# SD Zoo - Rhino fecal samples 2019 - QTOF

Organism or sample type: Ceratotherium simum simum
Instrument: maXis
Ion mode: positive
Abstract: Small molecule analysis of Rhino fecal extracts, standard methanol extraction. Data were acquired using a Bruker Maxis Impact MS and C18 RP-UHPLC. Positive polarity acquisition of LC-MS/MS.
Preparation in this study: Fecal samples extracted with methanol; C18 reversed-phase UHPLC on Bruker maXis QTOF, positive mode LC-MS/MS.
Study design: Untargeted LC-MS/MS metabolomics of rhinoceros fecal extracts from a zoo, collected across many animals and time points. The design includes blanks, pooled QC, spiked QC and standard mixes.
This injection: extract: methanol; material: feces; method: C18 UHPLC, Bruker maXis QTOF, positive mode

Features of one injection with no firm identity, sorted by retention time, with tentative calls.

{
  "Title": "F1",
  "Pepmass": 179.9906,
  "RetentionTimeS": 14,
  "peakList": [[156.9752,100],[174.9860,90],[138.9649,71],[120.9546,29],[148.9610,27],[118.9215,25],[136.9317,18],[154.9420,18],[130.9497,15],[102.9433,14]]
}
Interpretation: Reads as inorganic or metal-containing ion. Estimated probability 0.80.

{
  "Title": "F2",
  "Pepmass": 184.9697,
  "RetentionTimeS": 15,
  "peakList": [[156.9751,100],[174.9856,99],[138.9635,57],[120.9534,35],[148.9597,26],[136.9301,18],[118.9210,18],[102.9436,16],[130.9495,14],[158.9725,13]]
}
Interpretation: Reads as inorganic or metal-containing ion. Estimated probability 0.80.

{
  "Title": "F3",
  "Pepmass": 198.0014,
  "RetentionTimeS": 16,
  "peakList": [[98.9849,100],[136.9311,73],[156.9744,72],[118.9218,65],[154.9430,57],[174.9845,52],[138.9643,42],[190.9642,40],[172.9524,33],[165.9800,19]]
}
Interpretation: Reads as inorganic or metal-containing ion. Estimated probability 0.80.

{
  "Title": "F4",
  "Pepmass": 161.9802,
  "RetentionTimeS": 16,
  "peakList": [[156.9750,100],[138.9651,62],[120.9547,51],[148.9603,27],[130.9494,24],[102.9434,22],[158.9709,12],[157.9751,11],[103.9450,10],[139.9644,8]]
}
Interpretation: Reads as inorganic or metal-containing ion. Estimated probability 0.80.

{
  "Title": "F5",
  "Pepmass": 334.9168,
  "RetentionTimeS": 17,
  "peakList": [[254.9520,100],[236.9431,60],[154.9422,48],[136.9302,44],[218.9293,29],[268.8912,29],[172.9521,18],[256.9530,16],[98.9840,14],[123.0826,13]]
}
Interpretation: Reads as inorganic or metal-containing ion. Estimated probability 0.80.

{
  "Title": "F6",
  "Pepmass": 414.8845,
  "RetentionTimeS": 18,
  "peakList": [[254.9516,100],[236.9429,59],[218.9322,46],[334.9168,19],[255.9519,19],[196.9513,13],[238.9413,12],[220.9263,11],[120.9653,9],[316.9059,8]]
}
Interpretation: Reads as inorganic or metal-containing ion. Estimated probability 0.80.

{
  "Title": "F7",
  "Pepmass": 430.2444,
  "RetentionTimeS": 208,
  "peakList": [[216.1230,100,"C10H18NO4+"],[159.0651,52,"C7H11O4+ (piece *CCOC(=O)CCC(=O)OC)"],[115.0381,16,"C5H7O3+ (piece *C(=O)CCC(=O)OC)"],[430.2420,16,"C21H36NO8+ (precursor)"],[217.1275,15],[123.1170,8,"C9H15+"],[102.0910,7,"C5H12NO+"],[176.0927,5,"C7H14NO4+"],[242.1405,5,"C12H20NO4+"],[160.0684,4]]
}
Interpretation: [M+H]+ of C21H35NO8, probably COC(=O)CCC(=O)OCCN1C(C)(C)CC(OC(=O)CCC(=O)OC)CC1(C)C. Estimated probability 0.78.
Structure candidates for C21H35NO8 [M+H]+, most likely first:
  COC(=O)CCC(=O)OCCN1C(C)(C)CC(OC(=O)CCC(=O)OC)CC1(C)C 78%
  something else 22%

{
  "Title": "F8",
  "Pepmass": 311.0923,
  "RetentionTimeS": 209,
  "peakList": [[247.0758,100,"C17H11O2+ (loss of CH2O2 + H2O)"],[265.0853,16,"C17H13O3+ (loss of CH2O2)"],[219.0804,16,"C16H11O+ (loss of C2H4O4)"],[248.0802,14],[107.0494,12,"C7H7O+"],[237.0899,11,"C16H13O2+ (loss of C2H2O3)"],[211.0740,11,"C14H11O2+"],[311.0905,7,"C18H15O5+ (precursor)"],[191.0858,6,"C15H11+"],[145.0649,6,"C10H9O+"]]
}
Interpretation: C18H15O5+; most likely C18H14O5 as [M+H]+. No structure assigned. Estimated probability 0.88.

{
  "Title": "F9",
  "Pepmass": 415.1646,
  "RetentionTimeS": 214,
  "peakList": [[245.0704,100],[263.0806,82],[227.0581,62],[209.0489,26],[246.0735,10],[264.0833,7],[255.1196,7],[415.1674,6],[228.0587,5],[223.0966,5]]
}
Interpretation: Candidate ion formulas, none certain: C17H27N4O6S+, score 0.10.

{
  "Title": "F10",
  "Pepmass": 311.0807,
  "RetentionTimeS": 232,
  "peakList": [[156.0769,100,"C6H10N3O2+ (piece *Nc1cc(OC)nc(OC)n1)"],[156.0115,39,"C6H6NO2S+ (piece *S(=O)(=O)c1ccc(N)cc1)"],[108.0452,37,"C6H6NO+"],[311.0801,15,"C12H15N4O4S+ (precursor)"],[92.0505,14,"C6H6N+ (piece *c1ccc(N)cc1)"],[245.1030,12,"C12H13N4O2+ (loss of H2O2S)"],[154.0610,12,"C6H8N3O2+ (piece *Nc1cc(OC)nc(OC)n1)"],[218.0240,11,"C6H8N3O4S+ (piece *S(=O)(=O)Nc1cc(OC)nc(OC)n1)"],[155.0686,8],[173.0587,7]]
}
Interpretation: [M+H]+ of C12H14N4O4S, probably Sulfadimethoxine, COc1cc(NS(=O)(=O)c2ccc(N)cc2)nc(OC)n1. Likely class: Benzene and substituted derivatives. Estimated probability 0.79.
Structure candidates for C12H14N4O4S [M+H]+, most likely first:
  Sulfadimethoxine, COc1cc(NS(=O)(=O)c2ccc(N)cc2)nc(OC)n1 79%
  sulphamoprine, COc1cc(OC)nc(NS(=O)(=O)c2ccc(N)cc2)n1 9%
  Sulfadoxine, COc1ncnc(NS(=O)(=O)c2ccc(N)cc2)c1OC 5%
  something else 7%

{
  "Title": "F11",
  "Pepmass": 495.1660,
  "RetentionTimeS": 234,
  "peakList": [[423.1222,100,"C27H19O5+ (loss of H8O4)"],[424.1276,47],[413.1401,38,"C26H21O5+ (loss of CH6O4)"],[395.1258,22,"C26H19O4+"],[459.1447,16,"C27H23O7+ (loss of 2 H2O)"],[251.0698,14,"C16H11O3+"],[396.1294,13],[163.0747,12],[414.1404,11],[253.0868,10,"C16H13O3+"]]
}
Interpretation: Best ion formula, uncertain: C27H27O9+. Estimated probability 0.52.

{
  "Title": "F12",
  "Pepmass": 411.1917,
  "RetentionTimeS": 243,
  "peakList": [[177.0545,100,"C10H9O3+ feruloyl acylium"],[147.0436,53,"C9H7O2+ coumaroyl acylium"],[145.0283,46,"C9H5O2+"],[117.0352,8],[265.1554,8,"C14H21N2O3+"],[218.1164,8,"C13H16NO2+ (piece *CCCCNC(=O)C=Cc1ccc(O)cc1)"],[235.1427,7],[178.0589,5],[119.0502,5,"C8H7O+ (piece *C=Cc1ccc(O)cc1)"],[409.2696,5]]
}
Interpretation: [M+H]+ of C23H26N2O5, probably COc1cc(C=CC(=O)NCCCCNC(=O)C=Cc2ccc(O)cc2)ccc1O. Estimated probability 0.72.
Structure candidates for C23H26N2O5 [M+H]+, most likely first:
  COc1cc(C=CC(=O)NCCCCNC(=O)C=Cc2ccc(O)cc2)ccc1O 72%
  Coumaroyl feruloylputrescine, COc1cc(C=CC(=O)N(CCCCN)C(=O)C=Cc2ccc(O)cc2)ccc1O 4%
  something else 24%

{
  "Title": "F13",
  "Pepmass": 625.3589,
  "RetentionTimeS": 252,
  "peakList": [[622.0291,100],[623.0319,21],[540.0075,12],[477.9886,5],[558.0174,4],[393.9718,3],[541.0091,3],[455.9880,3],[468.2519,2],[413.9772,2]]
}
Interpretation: Ion formula C34H49N4O7+; adduct and structure open. This scan alone may not settle the call. Some main peaks are unassigned, so the spectrum may be mixed.

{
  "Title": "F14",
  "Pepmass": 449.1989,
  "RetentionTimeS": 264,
  "peakList": [[133.0656,100,"C9H9O+"],[145.0638,22,"C10H9O+"],[171.0800,17,"C12H11O+"],[239.1058,14,"C16H15O2+"],[265.1226,13,"C18H17O2+"],[107.0500,10,"C7H7O+"],[134.0684,9],[105.0718,6],[181.0663,5],[319.1327,5,"C21H19O3+"]]
}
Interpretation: C27H29O6+; most likely C27H28O6 as [M+H]+. No structure assigned. Estimated probability 0.88.

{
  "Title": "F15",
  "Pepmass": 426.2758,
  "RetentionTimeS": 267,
  "peakList": [[301.1918,100,"C18H25N2O2+"],[426.2757,59,"C25H36N3O3+ (precursor)"],[300.1846,25],[302.1955,24],[272.1498,11],[295.1489,8],[121.0644,6],[122.0970,6,"C8H12N+"],[177.0538,5,"C10H9O3+"],[165.0911,5,"C10H13O2+"]]
}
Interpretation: Best ion formula, uncertain: C25H36N3O3+. Estimated probability 0.69.

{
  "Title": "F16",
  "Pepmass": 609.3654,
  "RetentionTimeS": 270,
  "peakList": [[484.2802,100,"C27H38N3O5+"],[609.3677,51,"C34H49N4O6+ (precursor)"],[359.1957,51,"C20H27N2O4+"],[485.2867,29,"C29H41O6+"],[360.1959,13,"C24H26NO2+"],[123.0427,9],[197.0810,9],[293.1321,7,"C23H17+"],[351.1754,6],[237.1106,5]]
}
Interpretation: Best ion formula, uncertain: C34H49N4O6+. Estimated probability 0.66.

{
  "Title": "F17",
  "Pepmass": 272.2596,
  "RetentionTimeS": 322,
  "peakList": [[254.2483,100,"C16H32NO+ (loss of H2O)"],[86.0616,15],[100.0778,15],[272.2602,14,"C16H34NO2+ (precursor)"],[255.2504,14],[99.0444,6,"C5H7O2+"],[175.1134,6],[256.2596,5],[88.0802,5],[121.0990,5]]
}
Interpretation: C16H34NO2+; most likely C16H33NO2 as [M+H]+. No structure assigned. This scan alone may not settle the call. Estimated probability 0.76.

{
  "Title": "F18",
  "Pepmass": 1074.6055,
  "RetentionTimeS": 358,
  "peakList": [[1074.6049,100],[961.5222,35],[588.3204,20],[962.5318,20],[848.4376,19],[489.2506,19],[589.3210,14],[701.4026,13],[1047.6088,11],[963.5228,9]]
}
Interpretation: C56H84N9O10S+; most likely C56H83N9O10S as [M+H]+. No structure assigned. Likely class: Carboxylic acids and derivatives. Estimated probability 0.75.
Structure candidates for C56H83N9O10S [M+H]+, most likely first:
  CCC(C)C1N=C(O)C(CC(C)C)N=C(O)C(CC[S+](C)[O-])N=C(O)C(C(C)CC)N=C(O)C(C(C)C)N=C(O)C(Cc2ccccc2)N=C(O)C(Cc2ccccc2)N=C(O)C2CCCN2C(=O)C2CCCN2C1=O 44%
  Cyclolinopeptide C, CCC(C)C1NC(=O)C(CC[S+](C)[O-])NC(=O)C(C(C)CC)NC(=O)C(C(C)C)NC(=O)C(Cc2ccccc2)NC(=O)C(Cc2ccccc2)NC(=O)C2CCCN2C(=O)C2CCCN2C(=O)C(C(C)CC)NC1=O 17%
  something else 39%

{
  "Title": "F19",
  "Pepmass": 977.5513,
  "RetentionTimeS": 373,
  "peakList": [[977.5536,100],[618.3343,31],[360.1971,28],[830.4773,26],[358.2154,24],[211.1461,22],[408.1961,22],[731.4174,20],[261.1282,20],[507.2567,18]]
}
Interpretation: Tentatively Cyclolinopeptide E, CCC(C)C1NC(=O)C(Cc2ccccc2)NC(=O)C(C(C)CC)NC(=O)C2CCCN2C(=O)C(Cc2ccccc2)NC(=O)C(C(C)C)NC(=O)C(C(C)CC)NC(=O)C(CC[S+](C)[O-])NC1=O or a related isomer (C51H76N8O9S, [M+H]+). Likely class: Carboxylic acids and derivatives. Estimated probability 0.52.
Structure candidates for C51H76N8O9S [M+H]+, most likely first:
  CCC(C)C1N=C(O)C(Cc2ccccc2)N=C(O)C(CC(C)C)N=C(O)C2CCCN2C(=O)C(Cc2ccccc2)N=C(O)C(C(C)C)N=C(O)C(CC(C)C)N=C(O)C(CC[S+](C)[O-])N=C1O 30%
  Cyclolinopeptide E, CCC(C)C1NC(=O)C(Cc2ccccc2)NC(=O)C(C(C)CC)NC(=O)C2CCCN2C(=O)C(Cc2ccccc2)NC(=O)C(C(C)C)NC(=O)C(C(C)CC)NC(=O)C(CC[S+](C)[O-])NC1=O 10%
  something else 60%

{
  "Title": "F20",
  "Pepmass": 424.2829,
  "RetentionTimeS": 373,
  "peakList": [[252.2689,100,"C17H34N+"],[253.2720,24],[270.2796,23,"C17H36NO+"],[155.0105,7,"C3H8O5P+"],[350.2428,7],[237.1091,7],[424.2813,6,"C20H43NO6P+ (precursor)"],[139.0071,5],[121.0993,4],[406.2700,4,"C20H41NO5P+ (loss of H2O)"]]
}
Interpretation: C20H43NO6P+; most likely C20H42NO6P as [M+H]+. No structure assigned. Estimated probability 0.87.

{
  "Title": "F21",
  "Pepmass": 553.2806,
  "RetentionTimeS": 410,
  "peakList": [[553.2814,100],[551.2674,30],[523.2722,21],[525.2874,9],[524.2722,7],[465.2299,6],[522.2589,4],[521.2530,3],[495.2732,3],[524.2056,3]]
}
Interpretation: Best ion formula, uncertain: C30H42NaO8+. This scan alone may not settle the call.

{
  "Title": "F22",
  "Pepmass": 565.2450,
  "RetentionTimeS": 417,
  "peakList": [[565.2440,100,"C33H33N4O5+ (precursor)"],[506.2352,3],[537.2490,3,"C32H33N4O4+ (loss of CO)"],[123.0431,2],[507.2379,2,"C31H31N4O3+ (loss of C2H2O2)"],[521.2511,1,"C32H33N4O3+ (loss of CO2)"],[137.0593,1],[493.2664,1],[522.2560,1],[523.2706,1]]
}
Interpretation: Best ion formula, uncertain: C33H33N4O5+. Estimated probability 0.58.

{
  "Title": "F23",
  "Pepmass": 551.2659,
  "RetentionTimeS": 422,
  "peakList": [[551.2656,100,"C33H35N4O4+ (precursor)"],[522.2265,28],[523.2335,18,"C31H31N4O4+ (loss of C2H4)"],[123.0417,7],[479.2816,5,"C31H35N4O+ (loss of C2O3)"],[197.0793,5],[509.2552,4,"C31H33N4O3+ (loss of C2H2O)"],[193.0839,4],[524.2346,3],[521.2678,3]]
}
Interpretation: C33H35N4O4+; most likely C33H34N4O4 as [M+H]+. No structure assigned. This scan alone may not settle the call. Estimated probability 0.71.
Structure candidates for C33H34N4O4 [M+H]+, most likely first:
  CCCC1=C(C)c2cc3nc(cc4[nH]c(cc5[nH]c6c(c1n2)C(=O)OC(=O)c6c5C)C(CC)C4C)C(C(C)=O)=C3C 12%
  CCC1=C(C)C2=NC1=CC1=NC3=C(C(=O)OC(=O)C3=C1C)C1=NC(=CC3=NC(=C2)C(CC)=C3C)C(C)C1CCCO (in silico) 3%
  something else 85%

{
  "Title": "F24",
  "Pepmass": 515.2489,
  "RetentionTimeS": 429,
  "peakList": [[123.0407,100],[181.0860,80],[237.1154,76],[137.0571,75],[209.0789,71],[211.0906,62],[183.0650,57],[165.0564,54],[177.0907,51],[373.2243,49,"C19H33O7+"]]
}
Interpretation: Best ion formula, uncertain: C23H40NaO11+. This scan alone may not settle the call. Estimated probability 0.74.

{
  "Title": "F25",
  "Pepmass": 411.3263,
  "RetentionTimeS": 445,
  "peakList": [[411.3266,100,"C28H43O2+ (precursor)"],[203.1442,20,"C14H19O+"],[217.1574,19,"C15H21O+"],[218.1624,6],[189.1269,5,"C13H17O+"],[133.1027,5],[107.0859,4,"C8H11+"],[159.1172,4,"C12H15+"],[123.0441,3],[109.1004,3,"C8H13+"]]
}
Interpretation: Best ion formula, uncertain: C28H43O2+. Estimated probability 0.58.

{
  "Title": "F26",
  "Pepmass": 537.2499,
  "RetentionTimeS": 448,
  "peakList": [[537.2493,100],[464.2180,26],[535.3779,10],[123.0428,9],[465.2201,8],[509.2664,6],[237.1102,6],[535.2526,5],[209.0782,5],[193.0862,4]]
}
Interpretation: C32H33N4O4+; most likely C32H32N4O4 as [M+H]+. No structure assigned. This scan alone may not settle the call. Estimated probability 0.75.
Structure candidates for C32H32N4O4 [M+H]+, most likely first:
  C=Cc1c(C)c2cc3nc(cc4[nH]c(cc5nc(cc1[nH]2)C(C)=C5CC)c(C)c4C(=O)O)C(CCC(=O)O)=C3C 8%
  CCC1=C(C)C2=CC3=NC(=CC4=NC(=CC5=NC(=CC1=N2)C(C)=C5)C(C)=C4CCC(=O)O)C(CCC(=O)O)=C3C 4%
  something else 88%

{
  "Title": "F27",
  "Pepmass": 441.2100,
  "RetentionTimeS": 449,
  "peakList": [[237.1114,100],[123.0421,93],[123.0799,57,"C8H11O+"],[181.0828,55],[251.1270,53],[133.0975,53],[121.0633,47],[193.0816,46],[235.1286,40],[197.1159,39]]
}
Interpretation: C20H34NaO9+; most likely C20H34O9 as [M+Na]+. No structure assigned. This scan alone may not settle the call. Estimated probability 0.80.

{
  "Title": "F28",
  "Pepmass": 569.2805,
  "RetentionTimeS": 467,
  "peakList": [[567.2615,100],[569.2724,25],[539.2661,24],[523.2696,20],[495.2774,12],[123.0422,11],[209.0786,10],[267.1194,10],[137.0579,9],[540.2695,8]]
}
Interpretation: Best ion formula, uncertain: C33H37N4O5+.

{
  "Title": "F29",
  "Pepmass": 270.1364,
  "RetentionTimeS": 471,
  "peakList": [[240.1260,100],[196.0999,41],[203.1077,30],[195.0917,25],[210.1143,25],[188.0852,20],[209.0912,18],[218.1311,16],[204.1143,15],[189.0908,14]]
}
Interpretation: Precursor loses CH2O to 240.1260. Candidate ion formulas, none certain: C13H21ClN3O+, score 0.51. The first would be C13H20ClN3O as [M+H]+. Assuming C13H21ClN3O+: fragments: 240.1260 C12H19ClN3+, 204.1143 C10H19ClNO+, 188.0852 C9H15ClNO+.

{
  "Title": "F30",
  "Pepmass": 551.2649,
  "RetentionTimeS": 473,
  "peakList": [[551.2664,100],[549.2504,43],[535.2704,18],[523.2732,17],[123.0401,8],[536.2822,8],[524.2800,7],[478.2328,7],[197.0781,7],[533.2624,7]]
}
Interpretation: Precursor loses CO to 523.2732.

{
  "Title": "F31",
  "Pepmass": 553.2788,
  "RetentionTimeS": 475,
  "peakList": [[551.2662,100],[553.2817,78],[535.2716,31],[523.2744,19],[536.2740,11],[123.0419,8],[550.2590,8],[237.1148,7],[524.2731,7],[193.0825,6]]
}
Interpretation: Candidate ion formulas, none certain: C27H46NaO8S+, score 0.43.

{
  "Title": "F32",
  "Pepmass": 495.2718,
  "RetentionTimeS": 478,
  "peakList": [[495.2758,100,"C28H40NaO6+ (precursor)"],[123.0411,16],[251.1236,12,"C12H20NaO4+"],[436.2679,11],[237.1122,10],[493.2234,8],[109.1006,8,"C8H13+"],[295.1501,8],[177.0890,8],[181.0832,8]]
}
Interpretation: Best ion formula, uncertain: C28H40NaO6+. Estimated probability 0.60.

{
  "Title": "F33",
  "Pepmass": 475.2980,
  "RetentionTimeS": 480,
  "peakList": [[307.1096,100,"C16H20O4P+"],[251.0466,86,"C12H12O4P+"],[363.1729,70,"C20H28O4P+"],[364.1753,19],[308.1141,15],[123.0416,12],[197.0779,10],[252.0526,10],[181.0835,7],[209.0787,6]]
}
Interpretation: C28H44O4P+; most likely C28H43O4P as [M+H]+. No structure assigned. Likely class: Organic phosphoric acids and derivatives. Estimated probability 0.87.
Structure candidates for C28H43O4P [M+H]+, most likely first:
  bis(2,4-ditert-butylphenyl) hydrogen phosphate, CC(C)(C)c1ccc(OP(=O)(O)Oc2ccc(C(C)(C)C)cc2C(C)(C)C)c(C(C)(C)C)c1 30%
  bis(2,6-ditert-butylphenyl) hydrogen phosphate, CC(C)(C)c1cccc(C(C)(C)C)c1OP(=O)(O)Oc1c(C(C)(C)C)cccc1C(C)(C)C 7%
  CC(C)(C)CC(C)(C)c1ccc(OP(=O)(O)Oc2ccc(C(C)(C)CC(C)(C)C)cc2)cc1 4%
  bis(3,5-ditert-butylphenyl) hydrogen phosphate, CC(C)(C)c1cc(OP(=O)(O)Oc2cc(C(C)(C)C)cc(C(C)(C)C)c2)cc(C(C)(C)C)c1 3%
  something else 56%

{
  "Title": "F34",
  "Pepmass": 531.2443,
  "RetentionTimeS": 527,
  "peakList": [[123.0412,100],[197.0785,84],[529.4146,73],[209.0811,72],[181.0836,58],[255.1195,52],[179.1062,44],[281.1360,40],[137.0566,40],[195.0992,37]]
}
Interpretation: Best ion formula, uncertain: C25H39O12+. This scan alone may not settle the call.
